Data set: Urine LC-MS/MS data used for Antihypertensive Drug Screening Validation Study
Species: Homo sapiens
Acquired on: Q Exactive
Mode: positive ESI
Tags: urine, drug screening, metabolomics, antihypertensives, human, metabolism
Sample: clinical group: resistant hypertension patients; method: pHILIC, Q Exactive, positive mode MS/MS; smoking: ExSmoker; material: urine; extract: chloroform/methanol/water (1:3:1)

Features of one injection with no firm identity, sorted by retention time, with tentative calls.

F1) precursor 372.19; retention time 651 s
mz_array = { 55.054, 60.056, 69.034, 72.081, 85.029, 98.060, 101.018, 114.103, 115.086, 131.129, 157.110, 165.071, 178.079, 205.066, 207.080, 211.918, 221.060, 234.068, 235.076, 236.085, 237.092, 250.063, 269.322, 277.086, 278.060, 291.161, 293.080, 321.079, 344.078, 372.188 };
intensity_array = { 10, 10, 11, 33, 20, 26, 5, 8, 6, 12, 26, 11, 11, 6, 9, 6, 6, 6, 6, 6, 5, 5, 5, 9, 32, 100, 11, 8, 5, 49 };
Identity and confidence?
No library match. No confident formula. Small ions: 131.129 C5H15N4+, 114.103 C5H12N3+, 98.060 C5H8NO+, 85.029 C4H5O2+, 72.081 C4H10N+, 69.034 C4H5O+, 55.054 C4H7+.

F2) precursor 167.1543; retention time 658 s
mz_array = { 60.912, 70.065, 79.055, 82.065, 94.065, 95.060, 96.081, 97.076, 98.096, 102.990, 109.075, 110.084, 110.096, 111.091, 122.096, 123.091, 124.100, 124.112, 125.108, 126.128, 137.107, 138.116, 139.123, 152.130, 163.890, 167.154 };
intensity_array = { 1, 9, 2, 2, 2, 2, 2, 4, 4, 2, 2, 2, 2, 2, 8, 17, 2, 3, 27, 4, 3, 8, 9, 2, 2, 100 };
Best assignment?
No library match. No confident formula. Small ions: 139.123 C8H15N2+, 126.128 C8H16N+, 124.112 C8H14N+, 123.091 C7H11N2+, 122.096 C8H12N+, 110.096 C7H12N+, 98.096 C6H12N+, 97.076 C5H9N2+, 96.081 C6H10N+, 95.060 C5H7N2+, 94.065 C6H8N+, 82.065 C5H8N+, 79.055 C6H7+, 70.065 C4H8N+.

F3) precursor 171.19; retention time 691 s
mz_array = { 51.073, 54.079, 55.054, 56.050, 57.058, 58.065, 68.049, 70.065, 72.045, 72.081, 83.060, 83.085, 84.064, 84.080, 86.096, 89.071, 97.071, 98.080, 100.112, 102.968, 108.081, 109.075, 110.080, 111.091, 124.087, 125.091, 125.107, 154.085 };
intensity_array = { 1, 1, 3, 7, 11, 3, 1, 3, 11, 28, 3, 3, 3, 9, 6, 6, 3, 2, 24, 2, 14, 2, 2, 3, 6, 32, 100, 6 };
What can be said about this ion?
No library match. No confident formula.

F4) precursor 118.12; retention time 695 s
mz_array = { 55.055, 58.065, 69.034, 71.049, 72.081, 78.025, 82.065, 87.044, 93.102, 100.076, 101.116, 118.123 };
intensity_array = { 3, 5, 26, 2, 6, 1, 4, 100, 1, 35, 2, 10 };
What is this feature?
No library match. No confident formula. Small ions: 72.081 C4H10N+, 58.065 C3H8N+.

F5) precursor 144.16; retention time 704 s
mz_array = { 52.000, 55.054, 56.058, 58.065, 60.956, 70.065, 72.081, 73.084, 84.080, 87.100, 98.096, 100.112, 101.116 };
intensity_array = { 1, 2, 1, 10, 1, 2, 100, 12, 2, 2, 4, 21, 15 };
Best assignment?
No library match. No confident formula. Small ions: 100.112 C6H14N+, 72.081 C4H10N+.

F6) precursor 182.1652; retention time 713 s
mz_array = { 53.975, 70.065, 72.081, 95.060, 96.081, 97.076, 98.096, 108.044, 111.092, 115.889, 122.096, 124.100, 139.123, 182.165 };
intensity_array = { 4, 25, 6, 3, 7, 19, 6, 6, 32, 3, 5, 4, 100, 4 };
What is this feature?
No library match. No confident formula. Small ions: 139.123 C8H15N2+, 122.096 C8H12N+, 98.096 C6H12N+, 97.076 C5H9N2+, 96.081 C6H10N+, 72.081 C4H10N+, 70.065 C4H8N+.

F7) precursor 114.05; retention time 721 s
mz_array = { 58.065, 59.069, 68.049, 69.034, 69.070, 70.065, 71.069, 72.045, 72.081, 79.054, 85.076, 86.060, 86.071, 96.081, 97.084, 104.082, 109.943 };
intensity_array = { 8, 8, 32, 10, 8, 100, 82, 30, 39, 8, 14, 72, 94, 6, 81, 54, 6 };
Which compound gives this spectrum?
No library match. No confident formula. Small ions: 69.070 C5H9+.

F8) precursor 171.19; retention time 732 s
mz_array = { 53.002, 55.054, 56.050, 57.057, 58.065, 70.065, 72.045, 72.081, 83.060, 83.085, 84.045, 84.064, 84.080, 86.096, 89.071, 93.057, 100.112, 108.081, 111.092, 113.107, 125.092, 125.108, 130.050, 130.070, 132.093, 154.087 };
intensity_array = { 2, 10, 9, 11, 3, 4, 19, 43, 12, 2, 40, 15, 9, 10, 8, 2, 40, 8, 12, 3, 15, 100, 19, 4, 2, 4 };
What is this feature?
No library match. No confident formula.

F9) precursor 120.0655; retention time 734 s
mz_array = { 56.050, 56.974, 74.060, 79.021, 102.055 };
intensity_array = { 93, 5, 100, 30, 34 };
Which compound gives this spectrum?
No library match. No confident formula. Small ions: 102.055 C4H8NO2+, 74.060 C3H8NO+.

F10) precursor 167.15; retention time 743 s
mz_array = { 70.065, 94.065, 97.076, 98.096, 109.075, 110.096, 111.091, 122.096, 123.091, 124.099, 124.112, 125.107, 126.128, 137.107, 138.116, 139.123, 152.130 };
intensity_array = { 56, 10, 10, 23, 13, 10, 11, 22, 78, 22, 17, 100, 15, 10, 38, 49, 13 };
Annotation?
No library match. No confident formula.

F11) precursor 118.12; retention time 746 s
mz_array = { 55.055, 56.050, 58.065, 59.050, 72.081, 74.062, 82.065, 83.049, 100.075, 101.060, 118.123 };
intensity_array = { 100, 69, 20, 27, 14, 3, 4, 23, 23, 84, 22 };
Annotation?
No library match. No confident formula. Small ions: 72.081 C4H10N+, 58.065 C3H8N+.

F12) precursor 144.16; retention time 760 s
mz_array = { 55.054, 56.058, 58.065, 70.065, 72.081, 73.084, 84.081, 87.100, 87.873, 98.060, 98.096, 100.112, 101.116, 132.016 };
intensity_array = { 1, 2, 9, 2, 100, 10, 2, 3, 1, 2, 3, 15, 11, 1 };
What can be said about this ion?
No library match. No confident formula. Small ions: 100.112 C6H14N+, 72.081 C4H10N+.

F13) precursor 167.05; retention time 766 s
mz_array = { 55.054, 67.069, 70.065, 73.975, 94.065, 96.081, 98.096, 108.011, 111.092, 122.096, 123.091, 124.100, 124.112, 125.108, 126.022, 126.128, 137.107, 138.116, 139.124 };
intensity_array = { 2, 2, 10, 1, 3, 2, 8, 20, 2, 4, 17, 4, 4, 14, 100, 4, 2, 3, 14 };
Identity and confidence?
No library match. No confident formula. Small ions: 70.065 C4H8N+.

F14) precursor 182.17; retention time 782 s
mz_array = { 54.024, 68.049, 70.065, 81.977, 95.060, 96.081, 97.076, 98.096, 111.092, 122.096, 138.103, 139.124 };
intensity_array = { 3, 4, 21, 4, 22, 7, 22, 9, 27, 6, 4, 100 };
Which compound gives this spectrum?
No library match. No confident formula.

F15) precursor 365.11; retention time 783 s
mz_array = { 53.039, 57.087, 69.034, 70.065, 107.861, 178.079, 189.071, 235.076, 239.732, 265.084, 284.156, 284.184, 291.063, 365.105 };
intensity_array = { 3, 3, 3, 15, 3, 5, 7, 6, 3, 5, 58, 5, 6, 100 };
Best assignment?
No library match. No confident formula. Small ions: 70.065 C4H8N+, 53.039 C4H5+.

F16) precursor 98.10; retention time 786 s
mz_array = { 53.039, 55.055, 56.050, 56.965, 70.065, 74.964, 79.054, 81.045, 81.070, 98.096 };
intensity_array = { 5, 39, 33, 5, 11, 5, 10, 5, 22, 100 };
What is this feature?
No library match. No confident formula.
